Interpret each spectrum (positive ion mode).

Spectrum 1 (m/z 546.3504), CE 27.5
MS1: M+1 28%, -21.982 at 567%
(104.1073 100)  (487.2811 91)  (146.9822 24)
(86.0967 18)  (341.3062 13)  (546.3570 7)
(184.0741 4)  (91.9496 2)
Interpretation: Likely formula C26H54NO7P ([M+Na]+, ion C26H54NNaO7P+). Likely class: Glycerophospholipids. A better scan would help confirm this. (p = 0.90). It comes off at 266 s.
Peak assignments: m/z 86.0967 C5H12N+ | m/z 104.1073 C5H14NO+ | m/z 146.9822 C2H5NaO4P+ | m/z 341.3062 C21H41O3+ | m/z 487.2811 C23H45NaO7P+ (C3H9N lost) | m/z 546.3570 precursor

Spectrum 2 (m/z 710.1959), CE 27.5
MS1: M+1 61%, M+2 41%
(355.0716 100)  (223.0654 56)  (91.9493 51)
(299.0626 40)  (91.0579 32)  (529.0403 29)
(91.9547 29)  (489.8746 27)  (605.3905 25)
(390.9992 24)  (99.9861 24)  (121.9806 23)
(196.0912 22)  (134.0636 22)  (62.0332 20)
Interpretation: Reads as siloxane background ion. A better scan would help confirm this. (p = 0.93). It comes off at 270 s.

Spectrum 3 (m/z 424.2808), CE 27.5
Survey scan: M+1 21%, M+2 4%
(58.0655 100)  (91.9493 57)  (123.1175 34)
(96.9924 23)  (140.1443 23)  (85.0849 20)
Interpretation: Small ions: 140.1443 C9H18N+, 123.1175 C9H15+, 58.0655 C3H8N+. No formula scored well. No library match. It comes off at 268 s.

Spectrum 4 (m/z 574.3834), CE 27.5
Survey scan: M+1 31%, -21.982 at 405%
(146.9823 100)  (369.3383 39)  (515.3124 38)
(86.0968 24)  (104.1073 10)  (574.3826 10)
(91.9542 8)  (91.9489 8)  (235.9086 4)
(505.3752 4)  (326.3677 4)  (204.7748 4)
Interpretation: Likely formula C28H58NO7P ([M+Na]+, ion C28H58NNaO7P+). Likely class: Glycerophospholipids. (p = 0.87). It comes off at 276 s.
Candidates for C28H58NO7P [M+Na]+, with the chance of each: 0.25 CC(C)CCCCCCCCCCCCCC(C)CC(=O)OCC(O)COP(=O)([O-])OCC[N+](C)(C)C | 0.08 CCCCCCCCCCCCCCCCOC(C)(C)C(COP(=O)([O-])OCC[N+](C)(C)C)OC(C)=O | 0.67 not listed
Peak assignments: m/z 86.0968 C5H12N+ | m/z 104.1073 C5H14NO+ | m/z 146.9823 C2H5NaO4P+ | m/z 369.3383 C23H45O3+ | m/z 515.3124 C25H49NaO7P+ (C3H9N lost) | m/z 574.3826 precursor

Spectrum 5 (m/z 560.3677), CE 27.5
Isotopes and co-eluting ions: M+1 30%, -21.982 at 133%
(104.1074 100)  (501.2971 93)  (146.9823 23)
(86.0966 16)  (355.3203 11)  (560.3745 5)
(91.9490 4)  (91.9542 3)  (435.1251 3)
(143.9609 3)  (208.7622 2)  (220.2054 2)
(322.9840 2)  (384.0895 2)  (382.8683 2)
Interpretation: Likely the lipid LPC 19:0 (C27H56NO7P, [M+Na]+). (p = 0.88). It comes off at 283 s.
Peak assignments: m/z 86.0966 C5H12N+ | m/z 104.1074 C5H14NO+ | m/z 146.9823 C2H5NaO4P+ | m/z 355.3203 C22H43O3+ | m/z 501.2971 C24H47NaO7P+ (C3H9N lost) | m/z 560.3745 precursor

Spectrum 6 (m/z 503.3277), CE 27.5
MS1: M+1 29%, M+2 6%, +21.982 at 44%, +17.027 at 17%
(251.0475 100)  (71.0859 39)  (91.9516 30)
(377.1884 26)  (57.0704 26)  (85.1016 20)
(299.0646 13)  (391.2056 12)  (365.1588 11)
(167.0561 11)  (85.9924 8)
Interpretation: Likely formula C30H47O4P ([M+H]+, ion C30H48O4P+). Likely class: Organic phosphoric acids and derivatives. (p = 0.74). It comes off at 276 s.
Candidates for C30H47O4P [M+H]+, with the chance of each: 0.23 bis(4-nonylphenyl) hydrogen phosphate, CCCCCCCCCc1ccc(OP(=O)(O)Oc2ccc(CCCCCCCCC)cc2)cc1 | 0.05 CC(C)CCCCCCc1ccc(OP(=O)(O)Oc2ccc(CCCCCCC(C)C)cc2)cc1 (in silico) | 0.72 not listed
Peak assignments: m/z 57.0704 C4H9+ | m/z 71.0859 C5H11+ | m/z 85.1016 C6H13+ | m/z 251.0475 C12H12O4P+ | m/z 377.1884 C21H30O4P+ | m/z 391.2056 C22H32O4P+

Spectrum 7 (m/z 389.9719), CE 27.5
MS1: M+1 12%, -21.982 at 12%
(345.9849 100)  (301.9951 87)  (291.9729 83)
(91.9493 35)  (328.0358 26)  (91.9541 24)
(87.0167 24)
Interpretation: Reads as inorganic or metal-containing ion. (p = 0.80). It comes off at 268 s.

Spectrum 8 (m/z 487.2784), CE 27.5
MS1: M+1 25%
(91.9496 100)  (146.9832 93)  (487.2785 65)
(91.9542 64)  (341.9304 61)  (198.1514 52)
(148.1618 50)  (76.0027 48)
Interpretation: Tentative composition C23H45NaO7P+. A better scan would help confirm this. Some main peaks are unassigned, so the spectrum may be mixed. It comes off at 273 s.

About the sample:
Organism: Mus musculus
Instrument: Thermo Q Exactive Orbitrap
Study design: Mice on different diets (control, high-fat diet, linoleic acid-enriched diet) were treated with dimethyl fumarate or vehicle in an EAE model of multiple sclerosis. Plasma lipidomics tests how diet changes the response to dimethyl fumarate.
Treatment: dimethyl fumarate
Medium: control diet
Material: blood plasma
Run details: sample source: Plasma; diet: ctrl
Study: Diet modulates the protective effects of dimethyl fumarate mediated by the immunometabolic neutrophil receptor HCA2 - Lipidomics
